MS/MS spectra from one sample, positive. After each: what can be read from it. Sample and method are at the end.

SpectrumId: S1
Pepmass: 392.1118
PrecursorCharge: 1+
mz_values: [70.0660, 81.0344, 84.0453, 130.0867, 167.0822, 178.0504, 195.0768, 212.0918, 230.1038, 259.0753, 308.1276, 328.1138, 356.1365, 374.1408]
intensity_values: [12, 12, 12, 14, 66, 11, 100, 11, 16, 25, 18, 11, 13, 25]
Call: Losses from the precursor: HCl to 356.1365. Low-mass fragments fit 167.0822 C8H11N2O2+, 130.0867 C6H12NO2+, 84.0453 C4H6NO+, 81.0344 C5H5O+, 70.0660 C4H8N+. Tentative formulas, best first: C17H19ClN5O4+, score 0.16. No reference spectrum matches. RT 4.3 min.

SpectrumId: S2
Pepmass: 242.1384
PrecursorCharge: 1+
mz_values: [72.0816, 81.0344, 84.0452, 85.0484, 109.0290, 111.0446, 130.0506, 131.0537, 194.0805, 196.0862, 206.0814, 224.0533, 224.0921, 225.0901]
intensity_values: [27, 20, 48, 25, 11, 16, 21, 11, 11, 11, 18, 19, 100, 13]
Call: Tentative composition C12H20NO4+. RT 4.3 min.

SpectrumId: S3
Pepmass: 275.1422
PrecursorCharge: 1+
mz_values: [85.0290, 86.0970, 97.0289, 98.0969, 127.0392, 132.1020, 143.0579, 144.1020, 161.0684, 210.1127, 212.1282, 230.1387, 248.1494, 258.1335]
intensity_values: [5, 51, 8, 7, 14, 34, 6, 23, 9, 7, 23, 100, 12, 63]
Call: Low-mass fragments fit 127.0392 C6H7O3+, 98.0969 C6H12N+, 97.0289 C5H5O2+, 86.0970 C5H12N+, 85.0290 C4H5O2+. Commonly read as 86.0970 (leucine or isoleucine immonium), though other structures fit. No confident formula. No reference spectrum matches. RT 4.3 min.

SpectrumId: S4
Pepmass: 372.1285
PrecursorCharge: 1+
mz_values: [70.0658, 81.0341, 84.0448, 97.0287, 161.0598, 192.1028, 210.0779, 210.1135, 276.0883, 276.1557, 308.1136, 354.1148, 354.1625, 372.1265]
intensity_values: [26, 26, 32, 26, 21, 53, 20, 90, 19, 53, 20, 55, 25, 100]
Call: Losses from the precursor: CH2O2 + H2O to 308.1136, C6H10O5 to 210.0779. Low-mass fragments fit 97.0287 C5H5O2+, 84.0448 C4H6NO+, 81.0341 C5H5O+, 70.0658 C4H8N+. Commonly read as 84.0448 (glutamate or glutamine fragment), 70.0658 (proline immonium), though other structures fit. No confident formula. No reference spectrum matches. RT 4.3 min.

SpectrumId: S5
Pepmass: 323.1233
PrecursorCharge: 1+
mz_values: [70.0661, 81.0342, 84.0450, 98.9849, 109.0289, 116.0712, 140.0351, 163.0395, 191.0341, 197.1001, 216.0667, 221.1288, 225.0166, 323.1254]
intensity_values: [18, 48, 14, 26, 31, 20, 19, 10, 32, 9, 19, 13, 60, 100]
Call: Low-mass fragments fit 140.0351 C6H6NO3+, 116.0712 C5H10NO2+, 109.0289 C6H5O2+, 84.0450 C4H6NO+, 81.0342 C5H5O+. Commonly read as 84.0450 (glutamate or glutamine fragment), though other structures fit. No confident formula. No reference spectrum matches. RT 4.3 min.

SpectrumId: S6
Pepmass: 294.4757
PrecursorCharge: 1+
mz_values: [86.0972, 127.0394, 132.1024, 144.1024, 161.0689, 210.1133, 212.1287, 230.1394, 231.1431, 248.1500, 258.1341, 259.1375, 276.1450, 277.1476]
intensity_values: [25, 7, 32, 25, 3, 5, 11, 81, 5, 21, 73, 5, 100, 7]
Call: Low-mass fragments fit 86.0972 C5H12N+. Commonly read as 86.0972 (leucine or isoleucine immonium), though other structures fit. No confident formula. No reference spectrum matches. RT 4.3 min.

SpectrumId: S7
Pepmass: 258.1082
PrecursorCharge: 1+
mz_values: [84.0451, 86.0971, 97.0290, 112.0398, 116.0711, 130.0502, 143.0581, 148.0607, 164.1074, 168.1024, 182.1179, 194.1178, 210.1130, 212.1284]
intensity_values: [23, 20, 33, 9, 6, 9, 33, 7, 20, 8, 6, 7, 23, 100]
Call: Tentative composition C10H16N3O5+. RT 4.3 min.

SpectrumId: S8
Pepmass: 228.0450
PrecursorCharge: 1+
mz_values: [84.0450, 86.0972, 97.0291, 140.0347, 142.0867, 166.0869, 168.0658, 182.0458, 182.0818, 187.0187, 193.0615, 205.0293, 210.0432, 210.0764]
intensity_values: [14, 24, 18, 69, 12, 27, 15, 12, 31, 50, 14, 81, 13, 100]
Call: Low-mass fragments fit 140.0347 C6H6NO3+, 97.0291 C5H5O2+, 84.0450 C4H6NO+. No confident formula. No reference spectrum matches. RT 4.3 min.

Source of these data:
Source given for the study: cereal vinegar sediment (food)
Instrument: Q Exactive HF-X
Material: cereal vinegar sediment
Method: positive mode, HSS T3, Q Exactive HF-X
Extract: 80% methanol
Title: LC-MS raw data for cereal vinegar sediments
Keywords: cereal vinegar sediment, LC-MS
